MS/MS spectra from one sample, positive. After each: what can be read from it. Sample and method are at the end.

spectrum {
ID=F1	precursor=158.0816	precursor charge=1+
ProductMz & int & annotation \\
73.0287 & 999 & C3H5O2+ (loss of C4H7NO) \\
158.0815 & 662 & precursor \\
90.9768 & 615 &  \\
86.0602 & 287 & C4H8NO+ (loss of C3H4O2) \\
102.0915 & 277 & C5H12NO+ (loss of C2O2) \\
87.0442 & 232 & C4H7O2+ (loss of C3H5NO) \\
57.0704 & 69 & C4H9+ \\
112.0759 & 43 & C6H10NO+ (loss of CH2O2) \\
100.0757 & 34 &  \\
74.0322 & 28 &  \\
99.0806 & 24 &  \\
}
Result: Ion formula probably C7H12NO3+. Confidence 0.81. Elutes at 5.4 min.

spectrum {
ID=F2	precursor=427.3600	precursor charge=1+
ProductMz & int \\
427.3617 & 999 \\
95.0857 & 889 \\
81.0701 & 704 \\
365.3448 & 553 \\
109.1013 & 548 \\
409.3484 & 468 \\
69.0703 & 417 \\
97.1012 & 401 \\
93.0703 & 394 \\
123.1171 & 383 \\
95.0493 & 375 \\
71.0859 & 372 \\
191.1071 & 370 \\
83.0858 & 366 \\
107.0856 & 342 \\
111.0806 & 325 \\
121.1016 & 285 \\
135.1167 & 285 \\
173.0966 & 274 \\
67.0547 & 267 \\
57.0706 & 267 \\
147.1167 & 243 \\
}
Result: Neutral losses: H2O to 409.3484. Low-mass fragments fit 147.1167 C11H15+, 135.1167 C10H15+, 123.1171 C9H15+, 121.1016 C9H13+, 109.1013 C8H13+, 107.0856 C8H11+, 97.1012 C7H13+, 95.0857 C7H11+, 93.0703 C7H9+, 83.0858 C6H11+, 81.0701 C6H9+, 71.0859 C5H11+, 69.0703 C5H9+, 67.0547 C5H7+, 57.0706 C4H9+. No confident formula. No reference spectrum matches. Elutes at 5.3 min.

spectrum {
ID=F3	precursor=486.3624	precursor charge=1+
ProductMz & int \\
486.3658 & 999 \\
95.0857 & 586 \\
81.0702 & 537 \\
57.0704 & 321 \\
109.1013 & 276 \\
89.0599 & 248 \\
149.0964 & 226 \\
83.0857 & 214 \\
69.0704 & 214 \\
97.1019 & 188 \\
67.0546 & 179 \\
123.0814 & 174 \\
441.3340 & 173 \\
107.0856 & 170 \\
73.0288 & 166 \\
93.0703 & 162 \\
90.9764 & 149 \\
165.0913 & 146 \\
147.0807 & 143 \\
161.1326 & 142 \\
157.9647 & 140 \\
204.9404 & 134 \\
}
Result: Low-mass fragments fit 161.1326 C12H17+, 109.1013 C8H13+, 107.0856 C8H11+, 97.1019 C7H13+, 95.0857 C7H11+, 93.0703 C7H9+, 89.0599 C4H9O2+, 83.0857 C6H11+, 81.0702 C6H9+, 73.0288 C3H5O2+, 69.0704 C5H9+, 67.0546 C5H7+, 57.0704 C4H9+. Commonly read as 89.0599 (polyethylene glycol unit), though other structures fit. Formula candidates: C27H52NO4S+ 0.18. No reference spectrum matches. Elutes at 5.4 min.

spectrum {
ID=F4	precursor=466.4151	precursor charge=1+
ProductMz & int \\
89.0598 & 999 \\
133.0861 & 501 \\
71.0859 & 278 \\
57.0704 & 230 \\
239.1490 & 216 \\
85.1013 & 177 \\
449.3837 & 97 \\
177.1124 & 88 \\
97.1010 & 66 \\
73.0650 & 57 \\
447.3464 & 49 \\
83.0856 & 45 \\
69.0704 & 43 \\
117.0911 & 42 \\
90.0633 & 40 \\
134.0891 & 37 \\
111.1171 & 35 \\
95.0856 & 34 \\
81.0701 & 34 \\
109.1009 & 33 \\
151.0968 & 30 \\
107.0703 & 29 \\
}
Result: Low-mass fragments fit 97.1010 C7H13+, 89.0598 C4H9O2+, 85.1013 C6H13+, 71.0859 C5H11+, 57.0704 C4H9+. Commonly read as 89.0598 (polyethylene glycol unit), though other structures fit. No confident formula. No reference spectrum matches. Elutes at 5.2 min.

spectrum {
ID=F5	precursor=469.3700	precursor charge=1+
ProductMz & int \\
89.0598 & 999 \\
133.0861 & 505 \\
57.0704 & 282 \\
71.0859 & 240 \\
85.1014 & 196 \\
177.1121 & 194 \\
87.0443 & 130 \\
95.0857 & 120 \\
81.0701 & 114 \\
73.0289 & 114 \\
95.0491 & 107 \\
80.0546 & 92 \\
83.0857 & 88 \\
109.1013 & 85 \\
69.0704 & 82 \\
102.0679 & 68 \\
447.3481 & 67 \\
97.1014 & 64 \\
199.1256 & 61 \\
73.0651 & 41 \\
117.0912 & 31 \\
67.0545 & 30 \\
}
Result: Low-mass fragments fit 109.1013 C8H13+, 97.1014 C7H13+, 95.0857 C7H11+, 89.0598 C4H9O2+, 87.0443 C4H7O2+, 85.1014 C6H13+, 83.0857 C6H11+, 81.0701 C6H9+, 73.0289 C3H5O2+, 71.0859 C5H11+, 69.0704 C5H9+, 57.0704 C4H9+. Commonly read as 89.0598 (polyethylene glycol unit), though other structures fit. No confident formula. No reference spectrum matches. Elutes at 5.3 min.

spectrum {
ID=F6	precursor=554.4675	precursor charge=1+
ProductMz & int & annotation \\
89.0599 & 999 &  \\
133.0861 & 586 &  \\
71.0860 & 267 & C5H11+ \\
57.0704 & 258 & C4H9+ \\
85.1014 & 179 & C6H13+ \\
177.1128 & 122 &  \\
81.0702 & 80 & C6H9+ \\
87.0443 & 80 & C4H7O2+ \\
327.2016 & 75 & C14H31O8+ \\
97.1012 & 73 & C7H13+ \\
95.0856 & 72 & C7H11+ \\
217.1045 & 72 &  \\
537.4325 & 59 &  \\
111.1170 & 59 & C8H15+ \\
109.1014 & 58 & C8H13+ \\
73.0288 & 58 & C3H5O2+ \\
83.0859 & 55 & C6H11+ \\
73.0652 & 53 & C4H9O+ \\
69.0703 & 35 &  \\
117.0914 & 33 &  \\
93.0700 & 32 &  \\
209.1174 & 29 &  \\
}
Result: Likely formula C29H60O8 ([M+NH4]+, ion C29H64NO8+). Confidence 0.85. Elutes at 5.2 min.
Possible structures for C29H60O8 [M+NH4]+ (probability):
  CCCCCCCCCCCCCCCOCCOCCOCCOCCOCCOCCOCCO 30%
  something else 70%

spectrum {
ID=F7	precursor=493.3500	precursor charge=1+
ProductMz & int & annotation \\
493.3503 & 999 & precursor \\
89.0599 & 306 &  \\
81.0701 & 157 & C6H9+ \\
95.0857 & 157 & C7H11+ \\
57.0704 & 151 & C4H9+ \\
133.0862 & 144 &  \\
71.0858 & 121 & C5H11+ \\
107.0859 & 119 & C8H11+ \\
109.1015 & 115 & C8H13+ \\
85.1013 & 100 & C6H13+ \\
363.1731 & 63 &  \\
69.0703 & 63 & C5H9+ \\
121.1018 & 52 & C9H13+ \\
133.1019 & 49 & C10H13+ \\
93.0700 & 47 & C7H9+ \\
135.1174 & 47 & C10H15+ \\
87.0443 & 46 & C4H7O2+ \\
181.0837 & 46 & C8H14NaO3+ \\
177.1122 & 42 &  \\
111.0804 & 40 & C7H11O+ \\
73.0288 & 40 & C3H5O2+ \\
83.0860 & 38 & C6H11+ \\
}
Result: Ion formula probably C27H50NaO6+. Confidence 0.59. Elutes at 5.4 min.

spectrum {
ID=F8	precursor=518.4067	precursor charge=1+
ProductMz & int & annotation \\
227.1283 & 999 & C12H19O4+ \\
313.2734 & 638 & C19H37O3+ \\
125.0963 & 594 &  \\
245.1386 & 579 & C12H21O5+ \\
189.1124 & 483 & C9H17O4+ \\
483.3685 & 475 & C28H51O6+ (loss of H2O + NH3) \\
97.1014 & 439 & C7H13+ \\
57.0704 & 209 & C4H9+ \\
71.0859 & 189 & C5H11+ \\
95.0856 & 188 & C7H11+ \\
83.0857 & 182 & C6H11+ \\
314.2769 & 175 &  \\
81.0702 & 157 & C6H9+ \\
484.3716 & 147 &  \\
123.1170 & 136 & C9H15+ \\
171.1018 & 132 & C9H15O3+ \\
85.1014 & 128 & C6H13+ \\
228.1317 & 128 &  \\
67.0547 & 114 & C5H7+ \\
107.0857 & 112 & C8H11+ \\
109.1014 & 101 & C8H13+ \\
55.0548 & 95 & C4H7+ \\
}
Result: Ion formula probably C28H56NO7+. Elutes at 5.3 min.

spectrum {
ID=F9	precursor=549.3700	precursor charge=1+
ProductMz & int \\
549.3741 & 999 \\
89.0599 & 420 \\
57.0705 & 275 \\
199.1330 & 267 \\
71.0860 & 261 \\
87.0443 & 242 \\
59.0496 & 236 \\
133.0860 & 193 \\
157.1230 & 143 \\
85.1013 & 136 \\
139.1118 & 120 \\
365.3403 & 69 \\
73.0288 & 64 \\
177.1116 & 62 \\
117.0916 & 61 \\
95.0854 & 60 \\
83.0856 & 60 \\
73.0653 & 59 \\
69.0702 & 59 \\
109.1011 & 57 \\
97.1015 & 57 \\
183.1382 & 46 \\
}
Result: Low-mass fragments fit 157.1230 C9H17O2+, 117.0916 C6H13O2+, 109.1011 C8H13+, 97.1015 C7H13+, 95.0854 C7H11+, 89.0599 C4H9O2+, 87.0443 C4H7O2+, 85.1013 C6H13+, 83.0856 C6H11+, 73.0653 C4H9O+, 73.0288 C3H5O2+, 71.0860 C5H11+, 69.0702 C5H9+, 59.0496 C3H7O+, 57.0705 C4H9+. Commonly read as 89.0599 (polyethylene glycol unit), though other structures fit. No confident formula. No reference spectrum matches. Elutes at 5.3 min.

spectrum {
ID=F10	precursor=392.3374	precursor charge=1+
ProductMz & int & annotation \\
73.0288 & 999 & C3H5O2+ \\
89.0599 & 502 &  \\
151.0967 & 372 & C6H15O4+ \\
57.0704 & 371 & C4H9+ \\
172.1157 & 343 &  \\
116.0531 & 281 &  \\
149.0234 & 262 &  \\
71.0859 & 252 & C5H11+ \\
85.1014 & 129 & C6H13+ \\
133.0862 & 119 &  \\
179.0922 & 76 & C7H15O5+ \\
204.0878 & 69 &  \\
347.3162 & 69 & C20H43O4+ (loss of CH3NO) \\
59.9908 & 64 &  \\
97.1013 & 50 & C7H13+ \\
87.0443 & 42 & C4H7O2+ \\
167.0342 & 39 &  \\
109.1009 & 37 &  \\
81.0700 & 24 &  \\
69.0702 & 24 &  \\
348.3206 & 23 &  \\
55.0548 & 21 &  \\
}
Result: Likely formula C21H42O5 ([M+NH4]+, ion C21H46NO5+). Confidence 0.76. Elutes at 5.3 min.
Possible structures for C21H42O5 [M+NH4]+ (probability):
  CCCCCCCCCCCCCCOCCOCCOCCOC=O (in silico) 17%
  something else 83%

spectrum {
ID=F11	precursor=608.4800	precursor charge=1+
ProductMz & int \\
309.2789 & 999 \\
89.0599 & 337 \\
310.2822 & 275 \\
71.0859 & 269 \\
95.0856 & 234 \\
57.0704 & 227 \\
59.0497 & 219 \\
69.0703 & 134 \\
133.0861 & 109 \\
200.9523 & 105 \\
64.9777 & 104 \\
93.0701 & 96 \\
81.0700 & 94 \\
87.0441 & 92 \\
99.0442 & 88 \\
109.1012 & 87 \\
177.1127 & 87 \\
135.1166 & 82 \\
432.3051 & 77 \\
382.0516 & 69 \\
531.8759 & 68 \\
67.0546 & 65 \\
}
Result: Low-mass fragments fit 135.1166 C10H15+, 109.1012 C8H13+, 95.0856 C7H11+, 93.0701 C7H9+, 89.0599 C4H9O2+, 87.0441 C4H7O2+, 81.0700 C6H9+, 71.0859 C5H11+, 69.0703 C5H9+, 67.0546 C5H7+, 59.0497 C3H7O+, 57.0704 C4H9+. Commonly read as 89.0599 (polyethylene glycol unit), though other structures fit. No confident formula. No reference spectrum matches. Elutes at 5.3 min.

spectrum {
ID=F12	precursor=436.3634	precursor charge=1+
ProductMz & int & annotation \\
89.0598 & 999 &  \\
73.0288 & 731 & C3H5O2+ \\
195.1232 & 530 & C8H19O5+ \\
133.0861 & 418 &  \\
71.0860 & 374 & C5H11+ \\
57.0704 & 308 & C4H9+ \\
391.3442 & 278 & C22H47O5+ (loss of CH3NO) \\
85.1013 & 257 & C6H13+ \\
95.0857 & 162 & C7H11+ \\
311.2729 & 129 &  \\
109.1011 & 119 & C8H13+ \\
97.1014 & 116 & C7H13+ \\
87.0443 & 115 & C4H7O2+ \\
177.1125 & 112 &  \\
121.1014 & 63 & C9H13+ \\
107.0857 & 56 & C8H11+ \\
162.9980 & 44 &  \\
83.0859 & 43 & C6H11+ \\
392.3441 & 42 &  \\
196.1270 & 41 &  \\
157.1677 & 41 &  \\
81.0701 & 39 &  \\
}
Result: Likely formula C23H46O6 ([M+NH4]+, ion C23H50NO6+). Class: Carboxylic acids and derivatives. Confidence 0.88. Elutes at 5.3 min.
Possible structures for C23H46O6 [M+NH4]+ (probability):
  CCCCCCCCCCCCCCOCCOCCOCCOCCOC=O (in silico) 21%
  something else 79%

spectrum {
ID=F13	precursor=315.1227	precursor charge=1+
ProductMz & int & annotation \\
149.0600 & 999 & C9H9O2+ \\
105.0337 & 167 & C7H5O+ benzoyl \\
150.0634 & 107 &  \\
}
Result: Likely Diethylene glycol dibenzoate, O=C(OCCOCCOC(=O)c1ccccc1)c1ccccc1 (C18H18O5, [M+H]+). Confidence 0.84. Elutes at 5.3 min.
Possible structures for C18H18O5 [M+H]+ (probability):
  Diethylene glycol dibenzoate, O=C(OCCOCCOC(=O)c1ccccc1)c1ccccc1 84%
  something else 16%

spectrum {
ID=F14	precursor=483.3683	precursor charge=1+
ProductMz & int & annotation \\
97.1014 & 999 & C7H13+ \\
125.0963 & 996 &  \\
483.3715 & 864 & precursor \\
189.1124 & 658 & C9H17O4+ \\
57.0704 & 564 & C4H9+ \\
71.0859 & 546 & C5H11+ \\
95.0857 & 438 & C7H11+ \\
83.0858 & 404 & C6H11+ \\
85.1014 & 384 & C6H13+ \\
89.0599 & 360 &  \\
81.0701 & 324 & C6H9+ \\
227.1279 & 280 & C12H19O4+ \\
109.1014 & 277 & C8H13+ \\
55.0548 & 269 & C4H7+ \\
107.0857 & 268 & C8H11+ \\
69.0703 & 200 & C5H9+ \\
133.0863 & 195 &  \\
67.0547 & 188 & C5H7+ \\
171.1019 & 151 & C9H15O3+ \\
447.3471 & 115 & C28H47O4+ (loss of 2 H2O) \\
123.1171 & 87 & C9H15+ \\
79.0545 & 84 & C6H7+ \\
}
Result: Ion formula probably C28H51O6+. Another ion of the same compound would help confirm this. Confidence 0.65. Elutes at 5.3 min.

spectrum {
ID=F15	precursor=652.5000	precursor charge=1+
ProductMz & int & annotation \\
309.2787 & 999 & C20H37O2+ \\
89.0600 & 276 &  \\
310.2799 & 222 &  \\
133.0862 & 200 &  \\
57.0704 & 163 & C4H9+ \\
59.0496 & 128 & C3H7O+ \\
109.1018 & 106 & C8H13+ \\
95.0855 & 69 & C7H11+ \\
71.0859 & 63 & C5H11+ \\
81.0701 & 56 & C6H9+ \\
83.0861 & 54 & C6H11+ \\
59.0609 & 53 &  \\
69.0704 & 52 & C5H9+ \\
447.3477 & 48 &  \\
109.0654 & 47 & C7H9O+ \\
117.0914 & 46 & C6H13O2+ \\
107.0854 & 44 & C8H11+ \\
125.0959 & 41 &  \\
97.1014 & 40 & C7H13+ \\
111.0802 & 38 &  \\
85.1013 & 37 &  \\
328.8324 & 34 &  \\
}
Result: Tentatively CCCCCCCCC=CCCCCCCCC(=O)OCCOCCOCCOCCOCCOCCOCCOCCO or a related isomer (C34H66O10, [M+NH4]+). Class: Fatty Acyls. Confidence 0.56. Elutes at 5.3 min.
Possible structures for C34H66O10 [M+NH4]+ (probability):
  CCCCCCCCC=CCCCCCCCC(=O)OCCOCCOCCOCCOCCOCCOCCOCCO 56%
  something else 44%

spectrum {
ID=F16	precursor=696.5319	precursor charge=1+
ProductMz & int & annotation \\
59.0497 & 999 & C3H7O+ \\
309.2783 & 946 & C20H37O2+ \\
89.0599 & 358 & C4H9O2+ \\
117.0912 & 205 & C6H13O2+ \\
133.0861 & 205 & C6H13O3+ \\
87.0443 & 183 & C4H7O2+ \\
57.0342 & 177 & C3H5O+ \\
310.2830 & 159 &  \\
99.0807 & 130 & C6H11O+ \\
95.0856 & 128 & C7H11+ \\
81.0702 & 127 & C6H9+ \\
115.0757 & 124 & C6H11O2+ \\
71.0860 & 124 & C5H11+ \\
93.0702 & 71 & C7H9+ \\
311.2942 & 60 & C20H39O2+ \\
57.0704 & 52 & C4H9+ \\
175.1331 & 51 & C9H19O3+ \\
125.0959 & 43 &  \\
69.0705 & 43 & C5H9+ \\
109.1016 & 41 & C8H13+ \\
447.3513 & 41 &  \\
157.1228 & 39 &  \\
}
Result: Likely formula C36H70O11 ([M+NH4]+, ion C36H74NO11+). Confidence 0.84. Elutes at 5.2 min.
Possible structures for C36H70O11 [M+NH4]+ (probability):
  CCCCCCCCC=CCCCCCCCC(=O)OCCOCCOCCOCCOCCOCCOCCOCCOCCO 45%
  something else 55%

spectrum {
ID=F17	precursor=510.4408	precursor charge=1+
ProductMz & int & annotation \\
89.0599 & 999 &  \\
133.0861 & 449 &  \\
71.0859 & 279 & C5H11+ \\
57.0704 & 239 & C4H9+ \\
85.1014 & 206 & C6H13+ \\
57.0340 & 151 & C3H5O+ \\
59.0497 & 143 & C3H7O+ \\
177.1127 & 132 &  \\
283.1740 & 127 & C12H27O7+ \\
73.0650 & 90 & C4H9O+ \\
117.0911 & 90 & C6H13O2+ \\
493.4121 & 70 & C27H57O7+ (loss of NH3) \\
81.0702 & 63 & C6H9+ \\
447.3466 & 58 &  \\
83.0857 & 55 & C6H11+ \\
97.1013 & 54 & C7H13+ \\
69.0703 & 49 & C5H9+ \\
157.1225 & 44 & C9H17O2+ \\
95.0856 & 44 & C7H11+ \\
87.0443 & 41 & C4H7O2+ \\
90.0630 & 38 &  \\
109.1013 & 37 &  \\
}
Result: Tentatively CCCCCCCCCCCCCCCOCCOCCOCCOCCOCCOCCO or a related isomer (C27H56O7, [M+NH4]+). Class: Organooxygen compounds. Confidence 0.62. Elutes at 5.2 min.
Possible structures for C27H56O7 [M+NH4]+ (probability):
  CCCCCCCCCCCCCCCOCCOCCOCCOCCOCCOCCO 62%
  something else 38%

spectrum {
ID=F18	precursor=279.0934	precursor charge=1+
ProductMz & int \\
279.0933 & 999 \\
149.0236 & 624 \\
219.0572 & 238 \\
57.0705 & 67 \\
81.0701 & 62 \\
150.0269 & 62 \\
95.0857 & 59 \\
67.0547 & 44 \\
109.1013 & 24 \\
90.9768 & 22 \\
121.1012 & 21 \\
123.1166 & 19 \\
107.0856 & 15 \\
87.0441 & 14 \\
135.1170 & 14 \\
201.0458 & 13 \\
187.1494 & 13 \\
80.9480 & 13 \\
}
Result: Ion formula probably C18H16OP+. Elutes at 5.4 min.

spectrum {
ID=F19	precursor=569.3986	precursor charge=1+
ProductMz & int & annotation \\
89.0599 & 999 &  \\
133.0862 & 585 &  \\
71.0859 & 487 & C5H11+ \\
57.0704 & 425 & C4H9+ \\
73.0287 & 340 & C3H5O2+ \\
85.1014 & 245 & C6H13+ \\
569.4024 & 230 &  \\
177.1119 & 186 &  \\
87.0442 & 123 & C4H7O2+ \\
209.1176 & 115 & C12H17O3+ \\
81.0701 & 108 & C6H9+ \\
95.0859 & 107 & C7H11+ \\
97.1013 & 103 & C7H13+ \\
83.0858 & 60 & C6H11+ \\
69.0703 & 57 & C5H9+ \\
109.1010 & 56 & C8H13+ \\
93.0701 & 55 & C7H9+ \\
447.3464 & 55 &  \\
117.0913 & 54 & C6H13O2+ \\
55.0547 & 54 & C4H7+ \\
99.0444 & 52 & C5H7O2+ \\
167.1064 & 46 & C10H15O2+ \\
}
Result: Ion formula probably C30H59NaO6P+. Another ion of the same compound would help confirm this. Confidence 0.81. Elutes at 5.3 min.

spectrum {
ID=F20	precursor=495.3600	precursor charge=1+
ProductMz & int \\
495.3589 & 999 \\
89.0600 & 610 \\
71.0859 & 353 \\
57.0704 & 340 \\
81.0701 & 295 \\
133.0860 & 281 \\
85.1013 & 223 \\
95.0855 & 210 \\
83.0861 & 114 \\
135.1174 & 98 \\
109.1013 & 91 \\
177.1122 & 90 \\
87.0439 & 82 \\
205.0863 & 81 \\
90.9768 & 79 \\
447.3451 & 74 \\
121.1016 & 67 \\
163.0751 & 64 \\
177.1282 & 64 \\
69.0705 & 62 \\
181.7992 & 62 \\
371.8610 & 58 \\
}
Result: Low-mass fragments fit 135.1174 C10H15+, 121.1016 C9H13+, 109.1013 C8H13+, 95.0855 C7H11+, 89.0600 C4H9O2+, 87.0439 C4H7O2+, 85.1013 C6H13+, 83.0861 C6H11+, 81.0701 C6H9+, 71.0859 C5H11+, 69.0705 C5H9+, 57.0704 C4H9+. Commonly read as 89.0600 (polyethylene glycol unit), though other structures fit. No confident formula. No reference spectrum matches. Elutes at 5.3 min.

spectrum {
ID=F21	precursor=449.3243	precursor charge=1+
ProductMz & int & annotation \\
449.3247 & 999 & precursor \\
89.0599 & 210 &  \\
71.0860 & 119 & C5H11+ \\
133.0862 & 115 &  \\
57.0704 & 101 & C4H9+ \\
141.1276 & 98 & C9H17O+ \\
85.1013 & 85 & C6H13+ \\
90.9769 & 83 &  \\
87.0441 & 74 & C4H7O2+ \\
93.0698 & 39 & C7H9+ \\
95.0856 & 37 & C7H11+ \\
69.0702 & 36 & C5H9+ \\
101.0597 & 35 & C5H9O2+ \\
123.1164 & 30 & C9H15+ \\
193.0837 & 26 & C9H14NaO3+ \\
81.0703 & 25 & C6H9+ \\
73.0287 & 24 & C3H5O2+ \\
111.1169 & 24 & C8H15+ \\
121.1014 & 24 & C9H13+ \\
83.0861 & 23 & C6H11+ \\
261.7562 & 23 &  \\
109.1016 & 22 & C8H13+ \\
}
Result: Ion formula probably C25H46NaO5+. Elutes at 5.3 min.

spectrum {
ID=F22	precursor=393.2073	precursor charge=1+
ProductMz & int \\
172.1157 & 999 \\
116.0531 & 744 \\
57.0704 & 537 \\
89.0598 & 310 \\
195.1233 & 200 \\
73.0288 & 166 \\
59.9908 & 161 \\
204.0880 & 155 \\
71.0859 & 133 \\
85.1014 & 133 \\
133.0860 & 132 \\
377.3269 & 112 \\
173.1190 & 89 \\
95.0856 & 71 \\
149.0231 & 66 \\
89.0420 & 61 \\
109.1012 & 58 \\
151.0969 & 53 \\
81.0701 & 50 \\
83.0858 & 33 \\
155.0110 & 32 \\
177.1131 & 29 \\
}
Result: Ion formula probably C16H34NaO9+. Another ion of the same compound would help confirm this. Much of the strong signal is not assigned to this ion. Elutes at 5.3 min.

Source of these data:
Species: Homo sapiens
Mass spectrometer: Q Exactive
Extract: ethanol-water (9:1)
Material: oral cavity swab
Time: day 1
Method: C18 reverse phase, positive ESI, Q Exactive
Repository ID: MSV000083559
